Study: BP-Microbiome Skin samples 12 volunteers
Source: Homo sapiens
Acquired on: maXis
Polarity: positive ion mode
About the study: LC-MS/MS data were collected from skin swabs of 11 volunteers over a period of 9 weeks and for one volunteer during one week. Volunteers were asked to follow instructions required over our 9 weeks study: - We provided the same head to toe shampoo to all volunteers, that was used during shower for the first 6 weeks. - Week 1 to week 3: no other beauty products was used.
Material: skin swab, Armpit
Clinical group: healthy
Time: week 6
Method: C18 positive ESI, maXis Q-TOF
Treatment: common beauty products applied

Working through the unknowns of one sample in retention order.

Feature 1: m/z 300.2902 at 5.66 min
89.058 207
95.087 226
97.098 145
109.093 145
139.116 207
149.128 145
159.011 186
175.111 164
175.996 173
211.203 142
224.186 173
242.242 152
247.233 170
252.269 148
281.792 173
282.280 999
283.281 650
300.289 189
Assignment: Ion formula C18H38NO2+; adduct and structure open. Some main peaks are unassigned, so the spectrum may be mixed.

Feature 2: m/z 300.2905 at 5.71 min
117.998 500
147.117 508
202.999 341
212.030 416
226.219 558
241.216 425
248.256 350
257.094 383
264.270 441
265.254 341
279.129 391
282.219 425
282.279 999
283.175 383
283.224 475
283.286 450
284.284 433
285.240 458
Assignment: Ion formula C18H38NO2+; adduct and structure open. Some main peaks are unassigned, so the spectrum may be mixed.

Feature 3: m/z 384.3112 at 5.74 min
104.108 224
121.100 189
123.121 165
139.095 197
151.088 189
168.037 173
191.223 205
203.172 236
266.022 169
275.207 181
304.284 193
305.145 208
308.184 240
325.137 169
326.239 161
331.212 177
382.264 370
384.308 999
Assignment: Ion formula C22H42NO4+; adduct and structure open. A better scan would help confirm this. Some main peaks are unassigned, so the spectrum may be mixed.

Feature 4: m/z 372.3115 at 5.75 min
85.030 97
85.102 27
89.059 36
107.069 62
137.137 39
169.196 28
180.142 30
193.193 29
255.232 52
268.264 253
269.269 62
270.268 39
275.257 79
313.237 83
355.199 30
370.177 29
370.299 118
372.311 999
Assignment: Best ion formula, uncertain: C21H42NO4+.
Peaks: 85.030 = C4H5O2+; 85.102 = C6H13+; 107.069 = C4H11O3+; 169.196 = C12H25+; 193.193 = C14H25+; 255.232 = C16H31O2+; 268.264 = C17H34NO+; 275.257 = C16H35O3+; 313.237 = C18H33O4+; 372.311 = C21H42NO4+ (precursor)

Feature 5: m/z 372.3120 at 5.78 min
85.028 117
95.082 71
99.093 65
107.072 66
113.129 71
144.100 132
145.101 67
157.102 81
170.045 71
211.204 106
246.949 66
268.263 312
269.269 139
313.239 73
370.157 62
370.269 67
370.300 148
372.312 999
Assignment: Best ion formula, uncertain: C21H42NO4+. A better scan would help confirm this.

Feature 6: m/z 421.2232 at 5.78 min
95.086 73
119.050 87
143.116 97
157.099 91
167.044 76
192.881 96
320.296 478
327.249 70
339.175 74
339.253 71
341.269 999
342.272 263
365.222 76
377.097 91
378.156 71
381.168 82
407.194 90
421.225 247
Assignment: Best ion formula, uncertain: C18H38NaO7S+.

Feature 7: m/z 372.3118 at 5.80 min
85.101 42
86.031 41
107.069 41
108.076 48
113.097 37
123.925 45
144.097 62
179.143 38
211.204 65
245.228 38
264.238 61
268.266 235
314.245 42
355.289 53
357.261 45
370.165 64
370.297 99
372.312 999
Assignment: Best ion formula, uncertain: C21H42NO4+. A better scan would help confirm this.

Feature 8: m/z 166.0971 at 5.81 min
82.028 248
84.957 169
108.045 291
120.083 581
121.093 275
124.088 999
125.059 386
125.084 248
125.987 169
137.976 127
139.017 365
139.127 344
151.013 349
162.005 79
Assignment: Best ion formula, uncertain: C8H12N3O+. A better scan would help confirm this.

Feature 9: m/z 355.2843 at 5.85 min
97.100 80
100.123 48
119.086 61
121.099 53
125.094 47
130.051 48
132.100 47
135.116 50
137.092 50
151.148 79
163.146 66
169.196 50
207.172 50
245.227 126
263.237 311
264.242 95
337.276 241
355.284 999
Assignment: A weak lead: MG 18:2, C21H38O4, [M+H]+.
Peaks: 97.100 = C7H13+; 119.086 = C9H11+; 135.116 = C10H15+; 151.148 = C11H19+; 169.196 = C12H25+; 245.227 = C18H29+; 263.237 = C18H31O+; 337.276 = C21H37O3+; 355.284 = C21H39O4+ (precursor)

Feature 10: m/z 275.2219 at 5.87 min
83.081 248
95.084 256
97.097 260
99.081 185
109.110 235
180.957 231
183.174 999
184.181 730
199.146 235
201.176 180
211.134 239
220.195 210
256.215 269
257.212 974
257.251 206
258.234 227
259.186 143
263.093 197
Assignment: A weak lead: MG 12:0, C15H30O4, [M+H]+.

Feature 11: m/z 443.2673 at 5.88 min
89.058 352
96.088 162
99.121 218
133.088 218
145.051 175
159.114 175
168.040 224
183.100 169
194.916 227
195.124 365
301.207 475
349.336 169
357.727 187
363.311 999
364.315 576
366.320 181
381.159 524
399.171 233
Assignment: Best ion formula, uncertain: C20H43O8S+.

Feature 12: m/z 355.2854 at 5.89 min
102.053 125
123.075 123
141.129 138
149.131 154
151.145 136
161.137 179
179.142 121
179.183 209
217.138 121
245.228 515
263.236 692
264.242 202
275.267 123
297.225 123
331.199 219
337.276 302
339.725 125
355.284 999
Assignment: Likely the lipid MG 18:2 (C21H38O4, [M+H]+).

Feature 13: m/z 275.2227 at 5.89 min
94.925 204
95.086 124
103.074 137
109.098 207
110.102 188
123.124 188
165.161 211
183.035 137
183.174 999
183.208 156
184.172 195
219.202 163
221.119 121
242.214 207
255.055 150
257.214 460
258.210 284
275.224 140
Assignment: A weak lead: MG 12:0, C15H30O4, [M+H]+. Some main peaks are unassigned, so the spectrum may be mixed.

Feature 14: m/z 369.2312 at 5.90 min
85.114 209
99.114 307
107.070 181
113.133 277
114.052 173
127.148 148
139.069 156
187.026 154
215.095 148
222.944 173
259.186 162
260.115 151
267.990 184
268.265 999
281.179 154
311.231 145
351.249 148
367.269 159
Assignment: Low-mass fragments fit 127.148 C9H19+, 113.133 C8H17+, 107.070 C4H11O3+. No formula scored well. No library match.

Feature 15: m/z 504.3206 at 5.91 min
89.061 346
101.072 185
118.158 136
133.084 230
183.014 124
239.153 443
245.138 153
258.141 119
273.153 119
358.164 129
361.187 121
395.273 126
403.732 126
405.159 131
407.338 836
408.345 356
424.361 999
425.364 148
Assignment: Best ion formula, uncertain: C22H50NO9S+. A better scan would help confirm this.

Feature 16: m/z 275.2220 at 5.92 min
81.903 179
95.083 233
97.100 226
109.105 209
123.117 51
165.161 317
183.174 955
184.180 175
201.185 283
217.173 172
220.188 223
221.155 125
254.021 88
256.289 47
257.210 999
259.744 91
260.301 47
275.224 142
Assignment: [M+H]+ of MG 12:0, C15H30O4. A better scan would help confirm this.
Peaks: 97.100 = C7H13+; 123.117 = C9H15+; 183.174 = C12H23O+; 201.185 = C12H25O2+; 257.210 = C15H29O3+; 275.224 = C15H31O4+ (precursor)

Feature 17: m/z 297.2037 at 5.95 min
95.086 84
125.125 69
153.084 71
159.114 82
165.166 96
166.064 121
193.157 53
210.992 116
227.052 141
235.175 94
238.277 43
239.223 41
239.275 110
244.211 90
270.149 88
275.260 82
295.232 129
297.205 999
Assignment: Ion formula C15H30NaO4+; adduct and structure open. Another ion of the same compound would help confirm this.

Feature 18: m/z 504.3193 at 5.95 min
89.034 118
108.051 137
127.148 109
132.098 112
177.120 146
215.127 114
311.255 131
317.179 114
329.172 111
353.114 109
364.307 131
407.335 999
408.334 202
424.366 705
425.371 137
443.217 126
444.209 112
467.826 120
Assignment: Best ion formula, uncertain: C22H50NO9S+. A better scan would help confirm this.

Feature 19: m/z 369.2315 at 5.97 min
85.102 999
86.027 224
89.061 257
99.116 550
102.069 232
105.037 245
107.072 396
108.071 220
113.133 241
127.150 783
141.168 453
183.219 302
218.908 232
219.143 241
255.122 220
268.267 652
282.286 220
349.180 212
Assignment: Low-mass fragments fit 113.133 C8H17+, 99.116 C7H15+, 89.061 C4H9O2+, 85.102 C6H13+. Possible markers: 89.061 (polyethylene glycol unit). No formula scored well. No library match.

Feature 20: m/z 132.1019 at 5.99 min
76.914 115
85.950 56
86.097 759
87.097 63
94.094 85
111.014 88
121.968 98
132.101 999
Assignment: [M+H]+ of C6H13NO2; a weak lead is Leucine, CC(C)CC(N)C(=O)O or something close to it. A better scan would help confirm this.
Candidates for C6H13NO2 [M+H]+, with the chance of each: Leucine, CC(C)CC(N)C(=O)O 59%; Isoleucine, CCC(C)C(N)C(=O)O 5%; none of these 36%
Peaks: 86.097 = C5H12N+; 132.101 = C6H14NO2+ (precursor)

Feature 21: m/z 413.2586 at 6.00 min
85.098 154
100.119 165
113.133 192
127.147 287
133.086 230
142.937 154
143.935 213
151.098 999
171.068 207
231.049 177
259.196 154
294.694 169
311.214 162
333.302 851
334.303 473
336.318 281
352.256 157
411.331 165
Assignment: Ion formula C19H41O7S+; adduct and structure open. A better scan would help confirm this.

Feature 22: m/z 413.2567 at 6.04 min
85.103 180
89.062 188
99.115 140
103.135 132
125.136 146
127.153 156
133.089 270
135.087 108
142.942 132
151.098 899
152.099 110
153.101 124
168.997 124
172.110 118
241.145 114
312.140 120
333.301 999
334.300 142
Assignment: Ion formula C19H41O7S+; adduct and structure open. A better scan would help confirm this. Some main peaks are unassigned, so the spectrum may be mixed.

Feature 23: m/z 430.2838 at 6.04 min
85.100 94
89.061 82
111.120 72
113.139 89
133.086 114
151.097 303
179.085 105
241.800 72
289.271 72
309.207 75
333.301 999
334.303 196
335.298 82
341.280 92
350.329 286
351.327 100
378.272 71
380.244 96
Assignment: [M+NH4]+ of C19H40O7S; a weak lead is 2-[2-(2-tridecoxyethoxy)ethoxy]ethyl hydrogen sulfate, CCCCCCCCCCCCCOCCOCCOCCOS(=O)(=O)O or something close to it. Likely class: Organic sulfuric acids and derivatives. A better scan would help confirm this.
Candidates for C19H40O7S [M+NH4]+, with the chance of each: 2-[2-(2-tridecoxyethoxy)ethoxy]ethyl hydrogen sulfate, CCCCCCCCCCCCCOCCOCCOCCOS(=O)(=O)O 61%; none of these 39%
Peaks: 85.100 = C6H13+; 133.086 = C6H13O3+; 151.097 = C6H15O4+; 309.207 = C15H33O4S+; 333.301 = C19H41O4+; 380.244 = C18H38NO5S+

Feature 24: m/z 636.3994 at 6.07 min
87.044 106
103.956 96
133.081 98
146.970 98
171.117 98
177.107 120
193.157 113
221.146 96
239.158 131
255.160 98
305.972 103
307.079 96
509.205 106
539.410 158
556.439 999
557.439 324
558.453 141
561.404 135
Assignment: Low-mass fragments fit 171.117 C13H15+, 87.044 C4H7O2+. No formula scored well. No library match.

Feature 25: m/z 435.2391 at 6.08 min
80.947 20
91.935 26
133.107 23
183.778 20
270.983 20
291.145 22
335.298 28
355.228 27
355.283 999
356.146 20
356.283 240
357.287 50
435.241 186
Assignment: [M+Na]+ of C19H40O7S; a weak lead is 2-[2-(2-tridecoxyethoxy)ethoxy]ethyl hydrogen sulfate, CCCCCCCCCCCCCOCCOCCOCCOS(=O)(=O)O or something close to it. Likely class: Organic sulfuric acids and derivatives. Another ion of the same compound would help confirm this.
Peaks: 355.283 = C19H40NaO4+; 435.241 = C19H40NaO7S+ (precursor)
